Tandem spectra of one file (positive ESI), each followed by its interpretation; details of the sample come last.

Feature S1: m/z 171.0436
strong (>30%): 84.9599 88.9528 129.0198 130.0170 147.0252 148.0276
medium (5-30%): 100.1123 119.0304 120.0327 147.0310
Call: Unknown. Observed at 13 s.

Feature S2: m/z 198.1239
strong (>30%): 60.0813 [C3H10N+] 95.0605 [C5H7N2+] 154.1341 [C8H16N3+ (CO2 lost)]
medium (5-30%): 84.9599 96.0638 155.1374 198.1239 [precursor]
weak (<5%): 109.0762 138.0526 153.0638
Call: Tentatively Hercynine, C[N+](C)(C)C(Cc1cnc[nH]1)C(=O)[O-] (C9H15N3O2, [M+H]+). Observed at 14 s.
Structure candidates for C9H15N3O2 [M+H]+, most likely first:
Hercynine, C[N+](C)(C)C(Cc1cnc[nH]1)C(=O)[O-] 0.70
other 0.30

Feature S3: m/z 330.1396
strong (>30%): 70.0655 149.0600 [C9H9O2+] 166.0726 312.1444
medium (5-30%): 84.0810 86.0966 111.0442 [C6H7O2+] 130.0865 147.1130 167.0704 [C9H11O3+]
Call: Composition C11H24NO10+; not identified further. This scan alone may not settle the call. Observed at 19 s.

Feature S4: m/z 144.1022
strong (>30%): 70.0655 [C4H8N+ (C3H6O2 lost)] 84.0810 [C5H10N+ (C2H4O2 lost)] 84.9599 102.0551 [C4H8NO2+ (C3H6 lost)] 126.0916 [C7H12NO+ (H2O lost)] 144.1022 [precursor]
medium (5-30%): 72.0811 [C4H10N+ (C3H4O2 lost)] 74.0604 [C3H8NO+ (C4H6O lost)] 98.0602 [C5H8NO+ (C2H6O lost)] 128.1072
Call: Composition C7H14NO2+; not identified further. This scan alone may not settle the call. Observed at 20 s.

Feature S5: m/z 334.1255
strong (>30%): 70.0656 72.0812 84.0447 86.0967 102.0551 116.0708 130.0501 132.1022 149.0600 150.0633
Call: Small ions: 132.1022 C6H14NO2+, 130.0501 C5H8NO3+, 116.0708 C5H10NO2+, 102.0551 C4H8NO2+, 86.0967 C5H12N+, 84.0447 C4H6NO+, 72.0812 C4H10N+, 70.0656 C4H8N+. Ranked ion formulas (unconfirmed): C12H20N3O8+ (92% of fragment height). Observed at 21 s.

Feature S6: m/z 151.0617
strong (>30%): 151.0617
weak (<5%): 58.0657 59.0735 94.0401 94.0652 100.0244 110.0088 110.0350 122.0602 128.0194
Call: Tentative composition C6H7N4O+. The call may need more than this one scan. Observed at 23 s.

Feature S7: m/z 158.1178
strong (>30%): 84.0810 [C5H10N+ (C3H6O2 lost)] 158.1178 [precursor]
medium (5-30%): 85.0843 99.0554 101.0598 [C5H9O2+ (C3H7N lost)] 113.9639
weak (<5%): 106.9921
Call: Ion C8H16NO2+, likely [M+H]+ of C8H15NO2; structure open. Observed at 24 s.

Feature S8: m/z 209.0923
strong (>30%): 70.0655 [C4H8N+] 86.0966 121.0650 [C8H9O+ (C2H4N2O2 lost)]
medium (5-30%): 84.0446 [C4H6NO+] 98.0602 [C5H8NO+] 105.0337 [C7H5O+] 149.0600 [C9H9O2+ (CH4N2O lost)] 181.0973 [C9H13N2O2+ (CO lost)] 182.0815 [C9H12NO3+ (HCN lost)] 209.0925 [precursor]
Call: Composition C10H13N2O3+; not identified further. Observed at 28 s.

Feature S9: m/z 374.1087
strong (>30%): 124.0395 [C6H6NO2+] 198.0763 [C9H12NO4+]
medium (5-30%): 84.0810 [C5H10N+] 86.0966 [C5H12N+] 106.0289 [C6H4NO+] 130.0865 [C6H12NO2+] 141.0184 [C6H5O4+] 147.1130 180.0657 [C9H10NO3+] 199.0797
Call: Ion C15H20NO10+, likely [M+H]+ of C15H19NO10; structure open. Observed at 28 s.
Structure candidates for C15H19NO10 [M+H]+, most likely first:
O=C(OCC(O)COC1OC(C(=O)O)C(O)C(O)C1O)c1cccnc1 (in silico) 0.08
O=C(OCC(CO)OC1OC(C(=O)O)C(O)C(O)C1O)c1cccnc1 (in silico) 0.04
other 0.88

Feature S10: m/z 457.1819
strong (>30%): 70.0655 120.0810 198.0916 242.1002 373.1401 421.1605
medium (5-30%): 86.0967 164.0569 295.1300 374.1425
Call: Neutral losses: 2 H2O to 421.1605, C6H10O5 to 295.1300. Ranked ion formulas (unconfirmed): C20H29N2O10+ (87% of fragment height). If right, neutral C20H28N2O10, [M+H]+. Under C20H29N2O10+: fragment formulas: 421.1605 C20H25N2O8+, 373.1401 C19H21N2O6+, 295.1300 C14H19N2O5+, 198.0916 C13H12NO+, 120.0810 C8H10N+, 86.0967 C5H12N+, 70.0655 C4H8N+. Observed at 35 s.

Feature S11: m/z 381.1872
strong (>30%): 90.0551 [C3H8NO2+] 220.1183 [C9H18NO5+] 297.1448 [C14H21N2O5+ (CH8O4 lost)]
medium (5-30%): 86.0966 [C5H12N+] 173.1286 [C8H17N2O2+] 184.0967 [C9H14NO3+] 201.1236 [C9H17N2O3+] 202.1077 [C9H16NO4+] 206.0448 [C10H8NO4+] 298.1489
Call: Ion C15H29N2O9+, likely [M+H]+ of C15H28N2O9; structure open. This scan alone may not settle the call. Observed at 39 s.

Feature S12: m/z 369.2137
strong (>30%): 70.0655 [C4H8N+] 116.0708 [C5H10NO2+] 162.0552 [C9H8NO2+]
medium (5-30%): 163.0586 181.0974 [C9H13N2O2+] 190.0500 [C10H8NO3+] 208.0607 [C10H10NO4+] 209.0923 [C10H13N2O3+] 224.1034 [C10H14N3O3+] 252.0978 [C11H14N3O4+]
Call: Tentative composition C17H29N4O5+. Observed at 40 s.

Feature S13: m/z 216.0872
strong (>30%): 70.0655 [C4H8N+ pyrrolinium (proline/pyrrolidine immonium)] 198.0762 [C9H12NO4+ (H2O lost)]
medium (5-30%): 72.0811 [C4H10N+] 101.0235 [C4H5O3+ from *C(=O)CCC(=O)O] 114.0915 [C6H12NO+] 116.0708 [C5H10NO2+ from *N1CCCC1C(=O)O] 155.0705 [C8H11O3+ (CH3NO2 lost)] 170.0814 [C8H12NO3+ (CH2O2 lost)] 173.0810 [C8H13O4+ (HNCO lost)] 199.0799
Call: [M+H]+ of C9H13NO5, probably Succinyl-L-proline, O=C(O)CCC(=O)N1CCCC1C(=O)O. Observed at 41 s.
Structure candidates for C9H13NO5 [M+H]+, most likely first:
Succinyl-L-proline, O=C(O)CCC(=O)N1CCCC1C(=O)O 0.73
other 0.27

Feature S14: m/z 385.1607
strong (>30%): 70.0655 [C4H8N+] 120.0809 [C8H10N+] 215.1394 [C10H19N2O3+] 223.1080 [C11H15N2O3+] 301.1187 [C16H17N2O4+ (CH8O4 lost)]
medium (5-30%): 154.0500 [C7H8NO3+] 162.0551 [C9H8NO2+] 198.0915 [C13H12NO+] 331.1288 [C17H19N2O5+ (3 H2O lost)] 349.1401 [C17H21N2O6+ (2 H2O lost)]
Call: Tentative composition C17H25N2O8+. Observed at 42 s.
Structure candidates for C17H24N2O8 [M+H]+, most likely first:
O=C(O)CNC(=O)C(Cc1ccccc1)NCC1(O)OC(CO)C(O)C1O (in silico) 0.06
O=C(O)CNC(=O)C(Cc1ccccc1)NCC(=O)C(O)C(O)C(O)CO (in silico) 0.04
other 0.90

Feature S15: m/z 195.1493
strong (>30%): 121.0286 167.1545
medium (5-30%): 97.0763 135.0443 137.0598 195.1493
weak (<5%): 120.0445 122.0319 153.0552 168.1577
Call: Tentative composition C11H19N2O+. This ion alone may not settle the call. Some main peaks are unassigned, so the spectrum may be mixed. Observed at 45 s.

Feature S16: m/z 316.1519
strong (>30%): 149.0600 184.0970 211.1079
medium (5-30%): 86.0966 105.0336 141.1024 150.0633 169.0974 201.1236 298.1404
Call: Neutral losses: H2O to 298.1404. Small ions: 169.0974 C8H13N2O2+, 141.1024 C7H13N2O+, 86.0966 C5H12N+. Observed at 49 s.

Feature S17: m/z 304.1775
strong (>30%): 86.0966 [C5H12N+] 245.1289 [C14H17N2O2+ (CH5N3 lost)] 304.1773 [precursor]
medium (5-30%): 132.1022 [C6H14NO2+] 143.1182 [C7H15N2O+] 145.0610 217.1340 [C13H17N2O+ (C2H5N3O lost)] 240.1346 246.1325 287.1507 [C15H19N4O2+ (NH3 lost)]
Call: Likely N=C(N)NCCCC1NC(=O)C(Cc2ccccc2)NC1=O or a close isomer (C15H21N5O2, [M+H]+). Observed at 51 s.
Structure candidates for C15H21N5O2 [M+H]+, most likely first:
N=C(N)NCCCC1NC(=O)C(Cc2ccccc2)NC1=O 0.71
other 0.29

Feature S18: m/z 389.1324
strong (>30%): 86.0966 [C5H12N+] 120.0446 [C7H6NO+] 149.0237 [C8H5O3+] 389.1321 [precursor]
medium (5-30%): 72.0811 [C4H10N+] 84.0446 [C4H6NO+] 130.0500 [C5H8NO3+] 148.0607 [C5H10NO4+] 227.0793 [C11H12N2NaO2+] 269.0896 [C13H14N2NaO3+]
Call: Tentative composition C17H22N2NaO7+. This ion alone may not settle the call. Observed at 53 s.

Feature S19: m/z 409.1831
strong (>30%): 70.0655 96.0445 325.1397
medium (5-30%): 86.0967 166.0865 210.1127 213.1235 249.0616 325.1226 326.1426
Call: Small ions: 166.0865 C9H12NO2+, 96.0445 C5H6NO+, 86.0967 C5H12N+, 70.0655 C4H8N+. Observed at 53 s.

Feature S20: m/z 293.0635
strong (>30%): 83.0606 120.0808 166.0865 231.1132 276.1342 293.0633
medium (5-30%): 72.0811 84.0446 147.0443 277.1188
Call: Small ions: 84.0446 C4H6NO+, 83.0606 C4H7N2+, 72.0811 C4H10N+. Observed at 55 s.

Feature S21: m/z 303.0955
strong (>30%): 85.0286 [C4H5O2+] 156.0269 [C4H7NNaO4+] 303.0954 [precursor]
medium (5-30%): 86.0966 [C5H12N+] 105.0701 [C8H9+] 125.0599 [C7H9O2+] 143.0705 [C7H11O3+] 188.0683 [C9H11NNaO2+] 245.1019 [C12H16NNaO3+•] 285.1237
Call: Tentatively Asp-Phe, NC(CC(=O)O)C(=O)NC(Cc1ccccc1)C(=O)O or a related isomer (C13H16N2O5, [M+Na]+). Observed at 71 s.
Structure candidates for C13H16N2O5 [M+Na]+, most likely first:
Asp-Phe, NC(CC(=O)O)C(=O)NC(Cc1ccccc1)C(=O)O 0.27
H-phe-asp-oh, NC(Cc1ccccc1)C(=O)NC(CC(=O)O)C(=O)O 0.11
other 0.62

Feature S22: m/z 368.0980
strong (>30%): 162.0552 [C9H8NO2+]
medium (5-30%): 70.0655 [C4H8N+] 116.0707 [C5H10NO2+] 163.0586 190.0500 [C10H8NO3+] 208.0607 [C10H10NO4+]
weak (<5%): 97.0286 109.0286 181.0975 209.0922
Call: Ion C16H18NO9+, likely [M+H]+ of C16H17NO9; structure open. Observed at 75 s.

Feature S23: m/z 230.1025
strong (>30%): 76.0396 [C2H6NO2+] 81.0701 [C6H9+] 86.0967 [C5H12N+] 109.0650 [C7H9O+] 116.0708 [C5H10NO2+] 127.0755 [C7H11O2+] 137.0599 [C8H9O2+ (C2H7NO3 lost)] 155.0703 [C8H11O3+ (C2H5NO2 lost)] 184.0969 [C9H14NO3+ (CH2O2 lost)] 212.0916 [C10H14NO4+ (H2O lost)]
Call: Tentatively the lipid FA 8:2;O2 amide of glycine (C10H15NO5, [M+H]+). Observed at 78 s.

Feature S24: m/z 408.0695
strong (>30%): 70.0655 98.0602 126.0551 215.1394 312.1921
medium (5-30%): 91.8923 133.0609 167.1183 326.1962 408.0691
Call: Small ions: 167.1183 C9H15N2O+, 126.0551 C6H8NO2+, 98.0602 C5H8NO+, 70.0655 C4H8N+. Observed at 79 s.

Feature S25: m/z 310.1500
strong (>30%): 86.0966 [C5H12N+]
medium (5-30%): 87.1001 91.8904 121.0284 [C7H5O2+] 132.1021 [C6H14NO2+] 162.0552 [C9H8NO2+] 175.0343 178.0710 [C6H12NO5+] 264.1448 [C11H22NO6+ (CH2O2 lost)] 274.0924
Call: Ion C12H24NO8+, likely [M+H]+ of C12H23NO8; structure open. Observed at 83 s.
Structure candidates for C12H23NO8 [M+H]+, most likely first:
CC(C)CC(NC(=O)C(O)C(O)C(O)C(O)CO)C(=O)O 0.22
other 0.78

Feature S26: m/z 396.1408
strong (>30%): 88.0395 [C3H6NO2+] 120.0809 [C8H10N+] 158.0451 [C6H8NO4+] 166.0864 [C9H12NO2+] 185.0559 [C7H9N2O4+] 231.0615 [C8H11N2O6+]
medium (5-30%): 70.0291 [C3H4NO+] 130.0501 [C5H8NO3+] 157.0611 [C6H9N2O3+] 203.0659 [C7H11N2O5+]
Call: Tentatively Asp-Asp-Phe, NC(CC(=O)O)C(=O)NC(CC(=O)O)C(=O)NC(Cc1ccccc1)C(=O)O or a related isomer (C17H21N3O8, [M+H]+). Observed at 86 s.
Structure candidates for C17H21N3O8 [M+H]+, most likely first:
NC(CC(=O)NC(CC(=O)O)C(=O)NC(Cc1ccccc1)C(=O)O)C(=O)O 0.20
Asp-Asp-Phe, NC(CC(=O)O)C(=O)NC(CC(=O)O)C(=O)NC(Cc1ccccc1)C(=O)O 0.16
other 0.64

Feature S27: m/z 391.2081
strong (>30%): 149.0236 [C8H5O3+]
medium (5-30%): 57.0704 [C4H9+] 71.0859 [C5H11+] 116.0708 [C5H10NO2+] 150.0267 179.0706 [C10H11O3+] 230.1388 [C11H20NO4+] 307.1657 [C16H23N2O4+ (CH8O4 lost)] 309.1812 [C16H25N2O4+ (CH6O4 lost)] 355.1866 [C17H27N2O6+ (2 H2O lost)]
Call: Tentative composition C17H31N2O8+. Observed at 88 s.

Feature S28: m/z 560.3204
strong (>30%): 70.0656 [C4H8N+] 213.1235 [C10H17N2O3+] 310.1764 [C15H24N3O4+]
medium (5-30%): 86.0966 [C5H12N+] 98.0602 [C5H8NO+] 110.0715 [C5H8N3+] 116.0708 [C5H10NO2+] 126.0551 [C6H8NO2+] 195.1130 [C10H15N2O2+] 214.1269
Call: Ion C27H42N7O6+, likely [M+H]+ of C27H41N7O6; structure open. Observed at 111 s.

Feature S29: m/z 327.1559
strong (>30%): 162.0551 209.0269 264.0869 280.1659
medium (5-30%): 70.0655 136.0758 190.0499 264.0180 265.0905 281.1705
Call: Small ions: 136.0758 C8H10NO+, 70.0655 C4H8N+. Observed at 115 s.

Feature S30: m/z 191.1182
strong (>30%): 191.1180 [precursor]
medium (5-30%): 87.0442 128.0195 133.0649 [C9H9O+ (C2H6N2 lost)] 146.0602 [C9H8NO+ (C2H7N lost)] 149.0712 [C8H9N2O+ (C3H6 lost)] 151.0756 162.0551 163.0584
weak (<5%): 106.0652 [C7H8N+ (C4H7NO lost)]
Call: Tentative composition C11H15N2O+. Observed at 117 s.

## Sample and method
Species: Mus musculus
MS platform: Q Exactive
Preparation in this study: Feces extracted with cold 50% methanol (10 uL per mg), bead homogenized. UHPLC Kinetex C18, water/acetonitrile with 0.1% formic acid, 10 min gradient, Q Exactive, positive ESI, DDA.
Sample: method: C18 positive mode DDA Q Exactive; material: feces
Title: Maternal Infant Mouse Antibiotics
Tags: antibiotics, milk
